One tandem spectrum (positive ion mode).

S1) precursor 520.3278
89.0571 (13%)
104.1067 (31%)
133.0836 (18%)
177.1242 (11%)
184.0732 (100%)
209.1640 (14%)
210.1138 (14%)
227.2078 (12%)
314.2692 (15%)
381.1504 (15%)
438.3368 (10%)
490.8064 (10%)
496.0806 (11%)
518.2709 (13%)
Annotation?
Fragments with one fitting formula: 104.1067 C5H14NO+. Commonly read as 104.1067 (choline), though other structures fit. tR 5.7 min.

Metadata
Sample origin: Homo sapiens
Mass spectrometer: maXis
Preparation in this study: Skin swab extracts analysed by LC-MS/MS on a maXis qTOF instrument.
Sample: material: skin swab extract
Study: skin swabs
Tags: skin swabs, lesions
MassIVE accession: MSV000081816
